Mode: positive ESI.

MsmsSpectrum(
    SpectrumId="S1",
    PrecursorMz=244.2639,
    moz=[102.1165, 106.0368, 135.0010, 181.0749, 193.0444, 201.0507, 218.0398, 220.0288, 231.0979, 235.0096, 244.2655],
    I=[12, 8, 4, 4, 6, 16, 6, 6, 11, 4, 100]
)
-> Tentative composition C15H34NO+. Elutes at 400 s.

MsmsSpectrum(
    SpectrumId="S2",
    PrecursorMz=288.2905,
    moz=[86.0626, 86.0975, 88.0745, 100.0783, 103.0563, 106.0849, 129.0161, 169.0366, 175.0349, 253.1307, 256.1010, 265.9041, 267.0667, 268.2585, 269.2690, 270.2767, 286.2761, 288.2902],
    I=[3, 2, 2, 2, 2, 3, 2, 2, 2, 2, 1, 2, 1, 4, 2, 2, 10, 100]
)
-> Ion formula C17H38NO2+; adduct and structure open. Elutes at 404 s.

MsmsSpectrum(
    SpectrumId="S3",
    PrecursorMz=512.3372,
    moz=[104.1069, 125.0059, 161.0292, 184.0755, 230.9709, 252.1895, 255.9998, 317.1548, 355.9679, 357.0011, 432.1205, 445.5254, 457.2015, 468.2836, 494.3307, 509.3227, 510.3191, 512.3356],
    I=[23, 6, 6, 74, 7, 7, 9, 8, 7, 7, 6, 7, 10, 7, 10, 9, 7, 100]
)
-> Tentative composition C24H51NO8P+. A better scan would help confirm this. Elutes at 406 s.

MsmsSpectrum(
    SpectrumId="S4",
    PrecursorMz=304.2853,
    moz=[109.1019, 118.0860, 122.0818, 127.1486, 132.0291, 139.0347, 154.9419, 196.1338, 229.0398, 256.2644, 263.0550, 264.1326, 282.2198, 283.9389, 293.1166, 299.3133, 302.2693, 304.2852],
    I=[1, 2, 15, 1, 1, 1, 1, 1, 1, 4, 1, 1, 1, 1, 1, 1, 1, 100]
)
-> Tentative composition C17H38NO3+. A better scan would help confirm this. Estimated probability 0.82. Elutes at 415 s.
Peak assignments: 118.0860 = C5H12NO2+ (C12H26O lost); 122.0818 = C4H12NO3+ (C13H26 lost); 127.1486 = C9H19+ (C8H19NO3 lost); 256.2644 = C16H34NO+ (CH4O2 lost); 304.2852 = C17H38NO3+ precursor

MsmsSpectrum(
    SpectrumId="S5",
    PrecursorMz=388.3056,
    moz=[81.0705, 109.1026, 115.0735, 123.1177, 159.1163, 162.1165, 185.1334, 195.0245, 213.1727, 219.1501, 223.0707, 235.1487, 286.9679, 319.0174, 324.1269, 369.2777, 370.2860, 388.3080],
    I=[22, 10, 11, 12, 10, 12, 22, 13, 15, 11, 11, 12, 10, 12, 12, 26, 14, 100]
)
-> Tentative composition C21H42NO5+. A better scan would help confirm this. Elutes at 416 s.

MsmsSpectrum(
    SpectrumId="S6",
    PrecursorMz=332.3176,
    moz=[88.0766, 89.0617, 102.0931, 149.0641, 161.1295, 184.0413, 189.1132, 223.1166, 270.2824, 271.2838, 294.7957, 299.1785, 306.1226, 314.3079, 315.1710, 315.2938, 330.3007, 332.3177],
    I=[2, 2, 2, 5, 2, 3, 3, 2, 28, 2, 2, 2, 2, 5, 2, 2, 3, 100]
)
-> Tentative composition C19H42NO3+. A better scan would help confirm this. Elutes at 421 s.

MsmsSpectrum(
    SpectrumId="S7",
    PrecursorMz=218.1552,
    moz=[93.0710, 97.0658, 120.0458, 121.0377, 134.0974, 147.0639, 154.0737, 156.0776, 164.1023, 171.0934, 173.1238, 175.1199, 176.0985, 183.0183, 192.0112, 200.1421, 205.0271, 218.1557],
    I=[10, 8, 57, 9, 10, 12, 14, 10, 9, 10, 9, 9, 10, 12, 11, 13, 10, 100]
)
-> Tentative composition C14H20NO+. A better scan would help confirm this. Elutes at 421 s.

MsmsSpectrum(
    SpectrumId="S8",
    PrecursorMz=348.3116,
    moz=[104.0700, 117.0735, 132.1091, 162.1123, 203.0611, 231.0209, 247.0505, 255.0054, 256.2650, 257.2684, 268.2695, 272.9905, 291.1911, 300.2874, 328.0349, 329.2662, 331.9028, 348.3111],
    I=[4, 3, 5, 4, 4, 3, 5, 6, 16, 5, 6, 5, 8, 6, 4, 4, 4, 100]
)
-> Tentative composition C19H42NO4+. Elutes at 422 s.

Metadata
Sample origin: Mus musculus
Instrument: Bruker impact HD (Q-TOF)
Preparation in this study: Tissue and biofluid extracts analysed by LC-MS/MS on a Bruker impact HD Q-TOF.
Time: embryonic day 17.5
Material: colon
Treatment: poly(I:C) (maternal immune stimulation)
Dataset: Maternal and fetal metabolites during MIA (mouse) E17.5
Tags: Microbiome, pregnancy, fetomaternal
Accession: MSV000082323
